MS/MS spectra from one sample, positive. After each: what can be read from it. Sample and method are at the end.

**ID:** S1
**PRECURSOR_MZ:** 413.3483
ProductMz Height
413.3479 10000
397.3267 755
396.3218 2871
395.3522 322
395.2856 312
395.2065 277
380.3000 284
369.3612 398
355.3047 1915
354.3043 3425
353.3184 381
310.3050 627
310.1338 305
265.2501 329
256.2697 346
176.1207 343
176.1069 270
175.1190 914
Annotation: Ion formula C22H45N4O3+; adduct and structure open. This scan alone may not settle the call. Observed at 6.5 min.

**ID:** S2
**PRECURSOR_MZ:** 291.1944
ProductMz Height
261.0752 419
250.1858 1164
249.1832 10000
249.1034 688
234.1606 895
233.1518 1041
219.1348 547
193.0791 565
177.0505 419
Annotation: Ion formula C18H27O3+; adduct and structure open. This scan alone may not settle the call. Observed at 6.3 min.

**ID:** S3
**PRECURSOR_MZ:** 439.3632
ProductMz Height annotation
439.3637 10000 precursor
423.3391 908
422.3380 2900 C24H44N3O3+
421.3550 344 C24H45N4O2+
381.3183 686
380.3167 4270 C23H42NO3+
379.3287 842
376.3300 224
337.3324 199 C20H41N4+
336.3232 396
265.2500 351
176.1196 321
175.1200 1108
Annotation: Tentatively the lipid FA 18:1 amide of arginine (C24H46N4O3, [M+H]+). Observed at 6.5 min.

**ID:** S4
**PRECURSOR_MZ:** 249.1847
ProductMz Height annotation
249.1829 1658 precursor
194.9814 1151
194.1231 1562
193.1221 10000 C12H17O2+
193.0851 845
177.0932 1161
Annotation: Tentative composition C16H25O2+. Observed at 6.6 min.

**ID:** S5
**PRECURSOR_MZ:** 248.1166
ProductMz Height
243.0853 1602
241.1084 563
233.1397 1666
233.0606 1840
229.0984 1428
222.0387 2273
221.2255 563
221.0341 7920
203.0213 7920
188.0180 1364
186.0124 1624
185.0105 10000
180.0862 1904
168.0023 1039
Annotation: Reads as metal adduct ion. Observed at 6.8 min.

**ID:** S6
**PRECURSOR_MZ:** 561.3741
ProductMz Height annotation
490.9593 1250
438.2946 1315
419.3059 1827
364.2084 1603
357.0331 1827
337.1328 1731
305.1129 1875 C15H17N2O5+
287.2023 2228
286.2026 2869 C18H26N2O+•
280.1917 1538 C16H26NO3+
276.1772 2852
268.1916 6699 C15H26NO3+
259.1767 2484
258.1690 10000 C13H24NO4+
240.1947 1362 C14H26NO2+
240.1587 3206 C13H22NO3+
230.1732 4280
213.1703 1587
Annotation: Tentative composition C28H53N2O9+. Observed at 6.4 min.

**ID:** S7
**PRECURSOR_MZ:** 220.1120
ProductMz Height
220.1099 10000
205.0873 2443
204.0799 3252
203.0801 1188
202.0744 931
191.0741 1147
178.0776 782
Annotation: Likely calcium adduct ion: CaC10H21ONa+. Observed at 6.7 min.

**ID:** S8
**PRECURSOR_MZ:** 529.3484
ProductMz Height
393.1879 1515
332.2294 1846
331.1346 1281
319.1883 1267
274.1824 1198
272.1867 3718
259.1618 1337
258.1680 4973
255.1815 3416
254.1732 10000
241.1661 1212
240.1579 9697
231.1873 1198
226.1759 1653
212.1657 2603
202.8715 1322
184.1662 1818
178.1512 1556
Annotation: Tentative composition C27H49N2O8+. This scan alone may not settle the call. Observed at 6.6 min.

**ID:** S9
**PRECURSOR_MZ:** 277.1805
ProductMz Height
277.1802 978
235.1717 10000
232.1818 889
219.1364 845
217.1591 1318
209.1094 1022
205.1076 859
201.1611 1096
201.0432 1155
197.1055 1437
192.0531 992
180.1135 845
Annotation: Tentative composition C17H25O3+. This scan alone may not settle the call. Much of the strong signal is not assigned to this ion. Observed at 6.8 min.

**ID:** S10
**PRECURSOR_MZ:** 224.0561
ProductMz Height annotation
201.0210 667
193.9762 650
191.0035 785
170.0111 962
169.9872 1503
168.9971 1376
168.0421 928
167.9940 10000 C7H6NS2+
Annotation: C11H14NS2+; most likely C11H13NS2 as [M+H]+. No structure assigned. Likely class: Benzothiazoles. This scan alone may not settle the call. Observed at 7.1 min.
Candidates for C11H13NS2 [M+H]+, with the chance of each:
2-tert-butylsulfanyl-1,3-benzothiazole, CC(C)(C)Sc1nc2ccccc2s1, p=0.17
Butylcaptax, CCCCSc1nc2ccccc2s1, p=0.05
2-butan-2-ylsulfanyl-1,3-benzothiazole, CCC(C)Sc1nc2ccccc2s1, p=0.03
other, p=0.75

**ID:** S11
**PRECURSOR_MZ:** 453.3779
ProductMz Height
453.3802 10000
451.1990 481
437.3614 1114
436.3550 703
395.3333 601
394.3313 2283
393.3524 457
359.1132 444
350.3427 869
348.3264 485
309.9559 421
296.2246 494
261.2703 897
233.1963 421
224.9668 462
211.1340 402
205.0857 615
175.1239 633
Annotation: Tentative composition C25H49N4O3+. This scan alone may not settle the call. Observed at 6.9 min.

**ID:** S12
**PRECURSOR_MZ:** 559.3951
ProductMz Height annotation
557.3321 664
556.3395 710
499.2502 534
431.1187 764
330.8842 878
279.0074 832
233.1210 595
232.9055 542
232.1178 7031 C10H18NO5+
217.1179 786 C9H17N2O4+
215.1145 679
214.1060 10000
212.1581 542
198.0450 893
197.1024 679
196.0969 6060 C10H14NO3+
194.1532 504 C12H20NO+
193.0812 779 C6H13N2O5+
Annotation: C29H55N2O8+; most likely C29H54N2O8 as [M+H]+. No structure assigned. This scan alone may not settle the call. Observed at 7.0 min.

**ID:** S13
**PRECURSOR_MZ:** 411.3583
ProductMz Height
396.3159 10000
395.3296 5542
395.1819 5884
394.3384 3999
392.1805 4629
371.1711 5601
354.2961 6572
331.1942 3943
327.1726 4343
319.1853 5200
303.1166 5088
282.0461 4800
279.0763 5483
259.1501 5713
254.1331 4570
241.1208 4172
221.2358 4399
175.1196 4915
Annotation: Tentative composition C24H47N2O3+. This scan alone may not settle the call. Much of the strong signal is not assigned to this ion. Observed at 6.5 min.

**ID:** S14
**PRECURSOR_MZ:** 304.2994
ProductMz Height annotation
304.2994 5215 precursor
302.2502 805
220.1681 717
213.2395 1984
212.2368 10000 C14H30N+
Annotation: Ion formula C21H38N+; adduct and structure open. This scan alone may not settle the call. Observed at 6.5 min.

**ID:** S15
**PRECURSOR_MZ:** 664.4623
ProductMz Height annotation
647.4333 1053 C34H63O11+
605.3126 1003
603.4098 842 C32H59O10+
597.9721 903
547.6878 933
535.3210 1154
460.1964 1033
448.3285 943 C23H46NO7+
371.2474 993
361.2317 842
327.1318 823
322.2364 1063 C19H32NO3+
321.2451 1615 C23H31N+•
304.2281 853 C19H30NO2+
277.2163 10000 C18H29O2+
272.9564 912
234.1913 933
233.1913 4705
Annotation: Tentative composition C34H66NO11+. Likely class: Phenol ethers. Observed at 6.7 min.
Candidates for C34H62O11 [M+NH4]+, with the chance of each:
Oxtoxynol-10, CC(C)(C)CC(C)(C)c1ccc(OCCOCCOCCOCCOCCOCCOCCOCCOCCOCCO)cc1, p=0.13
CCCCCCCCc1ccc(OCCOCCOCCOCCOCCOCCOCCOCCOCCOCCO)cc1, p=0.05
other, p=0.82

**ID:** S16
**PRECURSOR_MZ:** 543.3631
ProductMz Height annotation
526.3558 526
525.3547 989 C28H49N2O7+
497.3579 550 C27H49N2O6+
438.3202 1197 C25H44NO5+
304.2122 556 C15H30NO5+
287.2106 857 C18H27N2O+
286.2016 2546 C15H28NO4+
269.1943 2803
268.1909 9009 C15H26NO3+
258.2085 824
258.1689 1366 C13H24NO4+
241.1598 1263
240.1949 3503 C14H26NO2+
240.1597 10000 C13H22NO3+
230.1743 547 C12H24NO3+
213.1707 490
212.1635 3201 C12H22NO2+
194.1530 1086 C12H20NO+
Annotation: Tentatively Serratamolide C, CCCCCCCCCC1CC(=O)NC(CO)C(=O)OC(CCCCCCC)CC(=O)NC(CO)C(=O)O1 or a related isomer (C28H50N2O8, [M+H]+). Observed at 7.0 min.
Candidates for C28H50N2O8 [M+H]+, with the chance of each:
Serratamolide C, CCCCCCCCCC1CC(=O)NC(CO)C(=O)OC(CCCCCCC)CC(=O)NC(CO)C(=O)O1, p=0.28
other, p=0.72

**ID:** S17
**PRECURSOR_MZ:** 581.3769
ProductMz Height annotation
351.2691 3374
350.2663 10000 C19H37NNaO3+
302.1404 1003
301.1417 3162
275.1522 457
254.0988 4292 C10H17NNaO5+
225.0984 474
Annotation: C29H54N2NaO8+; most likely C29H54N2O8 as [M+Na]+. No structure assigned. Observed at 7.0 min.
Candidates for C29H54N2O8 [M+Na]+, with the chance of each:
CCCCCCCCCCCCCC(=O)NC(C(=O)OC1OC(CO)C(O)C(O)C1NC(=O)CCC)C(C)C, p=0.26
other, p=0.74

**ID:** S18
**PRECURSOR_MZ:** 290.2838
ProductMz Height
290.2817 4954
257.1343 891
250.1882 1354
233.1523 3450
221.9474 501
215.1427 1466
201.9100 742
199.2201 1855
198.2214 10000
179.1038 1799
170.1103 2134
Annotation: Tentative composition C20H36N+. Observed at 6.4 min.

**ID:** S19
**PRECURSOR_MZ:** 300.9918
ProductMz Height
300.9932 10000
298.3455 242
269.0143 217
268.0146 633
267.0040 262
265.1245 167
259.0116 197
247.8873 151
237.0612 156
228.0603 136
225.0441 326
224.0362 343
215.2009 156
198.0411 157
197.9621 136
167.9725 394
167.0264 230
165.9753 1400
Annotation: Tentative composition C14H9N2S3+. Observed at 6.9 min.

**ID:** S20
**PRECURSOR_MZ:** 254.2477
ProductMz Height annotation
254.2462 2832 precursor
173.1742 1449
172.1693 10000 C10H22NO+
Annotation: C16H32NO+; most likely C16H31NO as [M+H]+. No structure assigned. Observed at 7.0 min.
Candidates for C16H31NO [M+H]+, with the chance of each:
N-cyclohexyldecanamide, CCCCCCCCCC(=O)NC1CCCCC1, p=0.09
N-(3-methylcyclopentyl)decanamide, CCCCCCCCCC(=O)NC1CCC(C)C1, p=0.04
other, p=0.87

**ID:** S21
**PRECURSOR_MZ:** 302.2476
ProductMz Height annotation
302.2474 10000 precursor
287.2204 443
247.1926 480
246.1846 536 C16H24NO+
245.1772 249
244.2070 215
221.1725 792
220.1696 4905 C14H22NO+
212.2372 3123
205.1458 445
204.1370 212
202.1587 246 C14H20N+
192.1743 674 C13H22N+
190.1214 320
Annotation: C20H32NO+; most likely C20H31NO as [M+H]+. No structure assigned. Observed at 6.5 min.

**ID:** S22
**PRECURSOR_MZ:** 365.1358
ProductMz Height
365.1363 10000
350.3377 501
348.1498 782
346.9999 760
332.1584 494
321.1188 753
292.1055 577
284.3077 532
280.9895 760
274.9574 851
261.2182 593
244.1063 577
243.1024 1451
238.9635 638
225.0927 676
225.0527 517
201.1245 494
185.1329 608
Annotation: Tentative composition C20H22NaO5+. Observed at 6.8 min.

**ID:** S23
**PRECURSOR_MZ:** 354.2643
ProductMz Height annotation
343.1470 572
316.1025 858
313.2481 590
312.2503 2037
294.2416 1466 C18H32NO2+
293.2393 742
293.2044 885
260.9204 608
254.2236 822
242.1360 688
233.1045 778
221.1176 697
208.1170 599
200.1285 10000 C10H18NO3+
183.1194 956
183.0995 1716
182.1196 6812
170.8583 849
Annotation: Tentative composition C20H36NO4+. This scan alone may not settle the call. Observed at 6.6 min.

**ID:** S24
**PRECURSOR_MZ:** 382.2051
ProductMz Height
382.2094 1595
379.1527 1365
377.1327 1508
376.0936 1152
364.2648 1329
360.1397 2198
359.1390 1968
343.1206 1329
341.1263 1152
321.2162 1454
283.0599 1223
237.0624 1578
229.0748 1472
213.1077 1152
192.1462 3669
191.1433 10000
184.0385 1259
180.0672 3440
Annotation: Tentative composition C20H32NO4S+. This scan alone may not settle the call. Much of the strong signal is not assigned to this ion. Observed at 7.1 min.

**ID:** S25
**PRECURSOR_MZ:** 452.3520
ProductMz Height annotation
393.9902 514
354.2512 1741
353.3394 403
353.2465 10000 C24H33O2+
345.1446 525
325.0229 409
323.2273 420
314.2750 746
313.2732 2365
288.1205 403
282.2639 492
241.1225 514 C16H17O2+
203.1412 1204
199.0710 470
183.1158 547 C14H15+
Annotation: Tentative composition C30H46NO2+. Observed at 6.4 min.

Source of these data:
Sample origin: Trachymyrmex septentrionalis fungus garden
Instrument: maXis
Study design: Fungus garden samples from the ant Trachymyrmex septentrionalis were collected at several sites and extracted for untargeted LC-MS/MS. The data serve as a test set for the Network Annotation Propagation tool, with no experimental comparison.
Material: fungus garden
Method: C18 reversed phase, ESI, maXis Q-TOF
Extract: dichloromethane/methanol
Study: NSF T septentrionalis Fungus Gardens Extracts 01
